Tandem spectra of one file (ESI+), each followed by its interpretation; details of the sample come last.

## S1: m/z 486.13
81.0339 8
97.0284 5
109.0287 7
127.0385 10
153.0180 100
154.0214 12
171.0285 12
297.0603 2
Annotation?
Small ions: 109.0287 C6H5O2+, 97.0284 C5H5O2+, 81.0339 C5H5O+. Formula: undetermined. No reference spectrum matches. Elutes at 84 s.

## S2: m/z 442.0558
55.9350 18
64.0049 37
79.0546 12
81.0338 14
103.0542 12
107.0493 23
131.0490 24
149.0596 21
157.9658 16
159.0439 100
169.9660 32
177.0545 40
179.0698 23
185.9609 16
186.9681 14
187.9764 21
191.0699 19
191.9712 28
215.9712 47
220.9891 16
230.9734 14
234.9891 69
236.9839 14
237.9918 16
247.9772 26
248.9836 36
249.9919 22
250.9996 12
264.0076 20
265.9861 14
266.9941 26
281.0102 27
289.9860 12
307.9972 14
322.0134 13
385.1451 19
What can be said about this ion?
Small ions: 107.0493 C7H7O+, 103.0542 C8H7+, 81.0338 C5H5O+, 79.0546 C6H7+. Formula: undetermined. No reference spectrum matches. Elutes at 95 s.

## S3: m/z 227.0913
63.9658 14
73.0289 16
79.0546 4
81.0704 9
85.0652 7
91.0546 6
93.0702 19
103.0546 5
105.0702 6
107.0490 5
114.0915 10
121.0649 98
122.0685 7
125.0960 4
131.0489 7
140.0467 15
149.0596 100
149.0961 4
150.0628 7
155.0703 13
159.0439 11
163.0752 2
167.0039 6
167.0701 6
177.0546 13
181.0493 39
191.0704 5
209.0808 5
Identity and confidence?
Small ions: 155.0703 C8H11O3+, 121.0649 C8H9O+, 105.0702 C8H9+, 93.0702 C7H9+, 91.0546 C7H7+, 85.0652 C5H9O+, 81.0704 C6H9+, 73.0289 C3H5O2+. Formula: undetermined. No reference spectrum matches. Elutes at 96 s.

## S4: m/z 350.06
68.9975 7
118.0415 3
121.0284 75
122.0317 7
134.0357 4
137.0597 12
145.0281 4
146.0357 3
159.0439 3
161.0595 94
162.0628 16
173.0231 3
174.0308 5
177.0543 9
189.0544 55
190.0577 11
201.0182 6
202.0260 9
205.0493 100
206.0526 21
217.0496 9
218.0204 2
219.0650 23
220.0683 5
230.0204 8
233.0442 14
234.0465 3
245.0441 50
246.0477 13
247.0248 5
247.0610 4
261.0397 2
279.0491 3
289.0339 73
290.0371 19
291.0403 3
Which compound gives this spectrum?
Tentative composition C16H13O9+. The selected precursor is its M+1 isotope peak. Estimated probability 0.67. Elutes at 102 s.

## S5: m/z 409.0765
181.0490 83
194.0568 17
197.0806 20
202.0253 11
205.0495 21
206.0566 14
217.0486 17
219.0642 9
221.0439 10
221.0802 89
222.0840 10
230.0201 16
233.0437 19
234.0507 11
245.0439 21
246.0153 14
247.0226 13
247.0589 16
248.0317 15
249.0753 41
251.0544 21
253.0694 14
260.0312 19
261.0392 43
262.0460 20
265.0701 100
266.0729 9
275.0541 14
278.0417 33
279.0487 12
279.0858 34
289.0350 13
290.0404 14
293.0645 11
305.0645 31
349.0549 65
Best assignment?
Formula: undetermined. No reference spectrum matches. Elutes at 123 s.

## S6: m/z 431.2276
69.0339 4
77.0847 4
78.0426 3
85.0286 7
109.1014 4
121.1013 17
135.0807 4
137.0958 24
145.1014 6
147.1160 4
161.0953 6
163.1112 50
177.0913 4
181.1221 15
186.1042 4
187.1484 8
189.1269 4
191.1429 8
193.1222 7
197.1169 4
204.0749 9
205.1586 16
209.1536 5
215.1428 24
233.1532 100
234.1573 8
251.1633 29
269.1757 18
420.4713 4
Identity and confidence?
Small ions: 145.1014 C11H13+, 85.0286 C4H5O2+. Formula: undetermined. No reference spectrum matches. Elutes at 123 s.

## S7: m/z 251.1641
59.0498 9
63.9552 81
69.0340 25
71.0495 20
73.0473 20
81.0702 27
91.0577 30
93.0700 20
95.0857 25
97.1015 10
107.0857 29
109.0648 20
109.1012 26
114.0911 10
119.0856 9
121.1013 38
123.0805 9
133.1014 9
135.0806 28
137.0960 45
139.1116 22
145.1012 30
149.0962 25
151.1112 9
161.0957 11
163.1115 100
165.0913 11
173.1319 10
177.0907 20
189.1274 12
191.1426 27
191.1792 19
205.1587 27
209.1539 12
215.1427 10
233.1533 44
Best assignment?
Small ions: 173.1319 C13H17+, 165.0913 C10H13O2+, 149.0962 C10H13O+, 145.1012 C11H13+, 139.1116 C9H15O+, 137.0960 C9H13O+, 135.0806 C9H11O+, 123.0805 C8H11O+, 119.0856 C9H11+, 114.0911 C6H12NO+, 109.1012 C8H13+, 109.0648 C7H9O+, 107.0857 C8H11+, 97.1015 C7H13+, 95.0857 C7H11+, 93.0700 C7H9+, 81.0702 C6H9+, 71.0495 C4H7O+, 69.0340 C4H5O+, 59.0498 C3H7O+. Formula: undetermined. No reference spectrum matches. Elutes at 125 s.

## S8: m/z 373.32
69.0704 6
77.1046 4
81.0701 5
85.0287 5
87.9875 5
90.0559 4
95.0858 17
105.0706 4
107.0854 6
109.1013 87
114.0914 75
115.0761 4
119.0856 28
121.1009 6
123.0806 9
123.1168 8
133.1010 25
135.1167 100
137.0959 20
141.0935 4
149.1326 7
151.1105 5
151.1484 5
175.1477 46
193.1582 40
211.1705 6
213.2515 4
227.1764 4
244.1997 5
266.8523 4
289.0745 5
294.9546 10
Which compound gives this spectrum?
Small ions: 151.1484 C11H19+, 149.1326 C11H17+, 123.1168 C9H15+, 123.0806 C8H11O+, 119.0856 C9H11+, 114.0914 C6H12NO+, 109.1013 C8H13+, 107.0854 C8H11+, 95.0858 C7H11+, 81.0701 C6H9+, 69.0704 C5H9+. Formula: undetermined. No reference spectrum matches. Elutes at 131 s.

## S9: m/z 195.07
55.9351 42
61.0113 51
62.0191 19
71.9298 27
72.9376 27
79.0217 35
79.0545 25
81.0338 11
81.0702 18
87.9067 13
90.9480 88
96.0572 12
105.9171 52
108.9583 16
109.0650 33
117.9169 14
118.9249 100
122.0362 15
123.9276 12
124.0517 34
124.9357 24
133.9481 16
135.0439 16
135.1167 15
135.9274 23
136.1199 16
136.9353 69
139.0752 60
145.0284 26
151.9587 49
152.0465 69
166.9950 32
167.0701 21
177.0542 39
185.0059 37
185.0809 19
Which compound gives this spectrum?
Small ions: 81.0702 C6H9+, 79.0545 C6H7+. Formula: undetermined. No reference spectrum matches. Elutes at 132 s.

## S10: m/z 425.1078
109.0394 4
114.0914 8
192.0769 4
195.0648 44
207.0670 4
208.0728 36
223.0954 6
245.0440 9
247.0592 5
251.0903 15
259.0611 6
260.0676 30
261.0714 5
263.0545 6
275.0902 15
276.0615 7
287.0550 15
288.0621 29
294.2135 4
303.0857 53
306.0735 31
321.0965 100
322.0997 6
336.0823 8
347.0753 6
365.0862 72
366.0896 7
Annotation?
Small ions: 114.0914 C6H12NO+. Formula: undetermined. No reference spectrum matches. Elutes at 134 s.

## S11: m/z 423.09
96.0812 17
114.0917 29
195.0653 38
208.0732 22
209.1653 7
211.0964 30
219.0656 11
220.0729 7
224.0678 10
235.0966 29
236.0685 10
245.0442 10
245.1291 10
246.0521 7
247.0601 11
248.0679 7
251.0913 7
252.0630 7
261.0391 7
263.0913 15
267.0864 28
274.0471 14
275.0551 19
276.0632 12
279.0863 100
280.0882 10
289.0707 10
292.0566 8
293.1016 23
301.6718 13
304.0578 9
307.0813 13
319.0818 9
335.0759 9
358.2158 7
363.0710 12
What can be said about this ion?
Small ions: 114.0917 C6H12NO+, 96.0812 C6H10N+. Formula: undetermined. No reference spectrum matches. Elutes at 146 s.

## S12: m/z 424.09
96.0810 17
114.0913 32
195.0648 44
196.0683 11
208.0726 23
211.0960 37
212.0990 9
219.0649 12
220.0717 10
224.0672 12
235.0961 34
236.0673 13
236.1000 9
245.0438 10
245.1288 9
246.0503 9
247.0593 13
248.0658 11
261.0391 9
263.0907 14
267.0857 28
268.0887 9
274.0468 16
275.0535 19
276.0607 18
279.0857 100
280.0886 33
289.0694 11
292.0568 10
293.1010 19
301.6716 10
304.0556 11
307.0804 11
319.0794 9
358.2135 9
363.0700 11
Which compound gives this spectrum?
Small ions: 114.0913 C6H12NO+, 96.0810 C6H10N+. Formula: undetermined. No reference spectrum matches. Elutes at 146 s.

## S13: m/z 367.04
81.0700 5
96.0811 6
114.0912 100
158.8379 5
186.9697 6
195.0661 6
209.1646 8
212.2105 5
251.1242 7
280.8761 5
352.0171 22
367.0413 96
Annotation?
Small ions: 114.0912 C6H12NO+, 96.0811 C6H10N+, 81.0700 C6H9+. Formula: undetermined. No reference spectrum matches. Elutes at 161 s.

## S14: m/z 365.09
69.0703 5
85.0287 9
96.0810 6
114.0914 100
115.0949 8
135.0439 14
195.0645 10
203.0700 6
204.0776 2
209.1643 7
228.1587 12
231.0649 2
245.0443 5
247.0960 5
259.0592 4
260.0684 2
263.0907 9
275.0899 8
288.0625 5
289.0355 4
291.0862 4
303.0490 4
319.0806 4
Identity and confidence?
Small ions: 114.0914 C6H12NO+, 96.0810 C6H10N+, 85.0287 C4H5O2+. Formula: undetermined. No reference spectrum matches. Elutes at 165 s.

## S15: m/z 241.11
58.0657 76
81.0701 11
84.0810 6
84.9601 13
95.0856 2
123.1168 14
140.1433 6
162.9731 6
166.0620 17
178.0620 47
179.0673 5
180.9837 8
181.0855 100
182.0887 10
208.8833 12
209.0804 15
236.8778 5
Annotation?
Small ions: 140.1433 C9H18N+, 123.1168 C9H15+, 84.0810 C5H10N+, 81.0701 C6H9+, 58.0657 C3H8N+. Formula: undetermined. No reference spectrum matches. Elutes at 167 s.

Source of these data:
Organism or sample type: Euphorbiaceae
Acquired on: Q-Exactive Plus
Preparation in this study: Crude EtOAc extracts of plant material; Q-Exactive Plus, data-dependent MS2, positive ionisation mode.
Extract: ethyl acetate
Setting: New Caledonia
Material: plant crude extract
Method: Q-Exactive Plus, ddMS2, positive mode
Project: New Caledonian Euphorbiaceae part1
Tags: euphorbiaceae, new-caledonia
